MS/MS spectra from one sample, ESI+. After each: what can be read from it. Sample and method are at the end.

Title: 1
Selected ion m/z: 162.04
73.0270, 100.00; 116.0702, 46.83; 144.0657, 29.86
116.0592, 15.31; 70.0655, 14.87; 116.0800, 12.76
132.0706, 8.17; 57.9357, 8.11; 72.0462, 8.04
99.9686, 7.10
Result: Not annotated. Retention time: 681 s.

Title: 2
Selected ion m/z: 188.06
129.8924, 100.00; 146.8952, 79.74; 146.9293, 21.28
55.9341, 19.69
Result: Reads as inorganic or metal-containing ion. A better scan would help confirm this. Retention time: 682 s.

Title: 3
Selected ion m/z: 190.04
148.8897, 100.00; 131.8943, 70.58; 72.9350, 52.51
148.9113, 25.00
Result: Reads as inorganic or metal-containing ion. A better scan would help confirm this. Retention time: 682 s.

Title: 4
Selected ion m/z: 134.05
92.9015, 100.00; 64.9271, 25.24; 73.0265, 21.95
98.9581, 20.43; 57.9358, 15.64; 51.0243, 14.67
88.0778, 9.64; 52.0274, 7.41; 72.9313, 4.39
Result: Reads as inorganic or metal-containing ion. A better scan would help confirm this. Retention time: 682 s.

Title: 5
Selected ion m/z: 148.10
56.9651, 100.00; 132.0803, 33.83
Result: Reads as inorganic or metal-containing ion. A better scan would help confirm this. Retention time: 682 s.

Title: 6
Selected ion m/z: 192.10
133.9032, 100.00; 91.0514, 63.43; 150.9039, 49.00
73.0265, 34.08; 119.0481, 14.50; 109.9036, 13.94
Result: Reads as inorganic or metal-containing ion. A better scan would help confirm this. Retention time: 682 s.

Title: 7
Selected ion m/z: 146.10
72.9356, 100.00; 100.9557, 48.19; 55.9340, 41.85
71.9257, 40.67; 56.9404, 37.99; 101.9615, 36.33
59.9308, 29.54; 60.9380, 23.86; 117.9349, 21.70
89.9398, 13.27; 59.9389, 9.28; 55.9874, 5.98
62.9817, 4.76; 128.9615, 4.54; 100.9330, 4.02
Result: Reads as inorganic or metal-containing ion. Retention time: 682 s.

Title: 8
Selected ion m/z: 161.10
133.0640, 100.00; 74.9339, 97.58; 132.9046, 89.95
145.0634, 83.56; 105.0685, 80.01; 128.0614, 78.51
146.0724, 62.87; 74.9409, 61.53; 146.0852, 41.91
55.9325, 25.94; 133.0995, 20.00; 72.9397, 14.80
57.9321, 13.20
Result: Reads as inorganic or metal-containing ion. A better scan would help confirm this. Retention time: 682 s.

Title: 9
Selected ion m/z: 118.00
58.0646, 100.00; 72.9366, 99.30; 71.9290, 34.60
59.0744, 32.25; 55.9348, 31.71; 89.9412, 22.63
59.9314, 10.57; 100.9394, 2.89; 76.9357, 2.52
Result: Reads as inorganic or metal-containing ion. Retention time: 683 s.

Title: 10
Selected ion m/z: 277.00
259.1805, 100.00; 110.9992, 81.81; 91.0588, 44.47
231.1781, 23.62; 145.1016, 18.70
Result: Reads as inorganic or metal-containing ion. A better scan would help confirm this. Retention time: 683 s.

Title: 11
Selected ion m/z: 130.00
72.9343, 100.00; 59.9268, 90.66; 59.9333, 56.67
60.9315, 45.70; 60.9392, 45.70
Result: Reads as inorganic or metal-containing ion. Retention time: 683 s.

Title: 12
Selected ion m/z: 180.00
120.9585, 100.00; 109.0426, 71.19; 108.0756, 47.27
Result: Reads as inorganic or metal-containing ion. A better scan would help confirm this. Retention time: 683 s.

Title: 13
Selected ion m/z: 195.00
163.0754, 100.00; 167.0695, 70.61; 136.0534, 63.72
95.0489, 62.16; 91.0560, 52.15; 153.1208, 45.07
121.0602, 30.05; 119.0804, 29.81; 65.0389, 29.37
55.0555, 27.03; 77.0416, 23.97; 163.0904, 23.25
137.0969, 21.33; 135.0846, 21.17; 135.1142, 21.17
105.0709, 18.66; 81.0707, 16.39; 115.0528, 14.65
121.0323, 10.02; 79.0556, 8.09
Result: No annotation. Retention time: 683 s.

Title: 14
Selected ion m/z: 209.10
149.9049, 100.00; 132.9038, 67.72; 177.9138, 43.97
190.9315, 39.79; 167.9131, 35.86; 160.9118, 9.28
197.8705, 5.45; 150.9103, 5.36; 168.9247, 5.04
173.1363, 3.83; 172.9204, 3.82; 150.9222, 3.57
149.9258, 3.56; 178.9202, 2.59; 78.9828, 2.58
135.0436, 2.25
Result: Reads as inorganic or metal-containing ion. Retention time: 683 s.

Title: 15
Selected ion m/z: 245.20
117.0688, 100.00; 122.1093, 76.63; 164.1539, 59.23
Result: Reads as inorganic or metal-containing ion. A better scan would help confirm this. Retention time: 683 s.

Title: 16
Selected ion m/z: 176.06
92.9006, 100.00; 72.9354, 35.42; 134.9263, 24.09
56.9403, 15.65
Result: Reads as inorganic or metal-containing ion. A better scan would help confirm this. Retention time: 684 s.

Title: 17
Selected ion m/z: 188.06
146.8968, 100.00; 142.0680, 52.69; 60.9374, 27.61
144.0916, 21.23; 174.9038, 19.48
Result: Reads as inorganic or metal-containing ion. A better scan would help confirm this. Retention time: 684 s.

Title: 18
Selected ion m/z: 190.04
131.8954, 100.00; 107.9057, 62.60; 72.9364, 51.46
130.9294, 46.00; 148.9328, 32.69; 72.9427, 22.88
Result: Reads as inorganic or metal-containing ion. Retention time: 684 s.

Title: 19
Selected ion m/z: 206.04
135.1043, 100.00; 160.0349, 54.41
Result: Reads as inorganic or metal-containing ion. A better scan would help confirm this. Retention time: 684 s.

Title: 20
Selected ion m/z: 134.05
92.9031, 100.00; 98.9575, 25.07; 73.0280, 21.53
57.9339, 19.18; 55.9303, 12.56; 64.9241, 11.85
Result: Reads as inorganic or metal-containing ion. A better scan would help confirm this. Retention time: 684 s.

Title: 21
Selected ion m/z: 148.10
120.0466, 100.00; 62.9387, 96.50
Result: Reads as inorganic or metal-containing ion. A better scan would help confirm this. Retention time: 685 s.

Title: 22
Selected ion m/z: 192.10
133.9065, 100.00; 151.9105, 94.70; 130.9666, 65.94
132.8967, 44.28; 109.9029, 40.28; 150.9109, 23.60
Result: Reads as inorganic or metal-containing ion. A better scan would help confirm this. Retention time: 685 s.

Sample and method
Organism: Mus musculus
Mass spectrometer: ABI Sciex 5600 TripleTOF
Preparation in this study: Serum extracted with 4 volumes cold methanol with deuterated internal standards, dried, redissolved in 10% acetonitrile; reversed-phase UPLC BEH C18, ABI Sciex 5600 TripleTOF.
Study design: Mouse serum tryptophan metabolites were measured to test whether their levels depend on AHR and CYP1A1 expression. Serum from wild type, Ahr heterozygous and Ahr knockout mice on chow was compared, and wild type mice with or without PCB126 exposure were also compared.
Treatment: none (chow diet)
Genotype: wild type
Material: serum
Sample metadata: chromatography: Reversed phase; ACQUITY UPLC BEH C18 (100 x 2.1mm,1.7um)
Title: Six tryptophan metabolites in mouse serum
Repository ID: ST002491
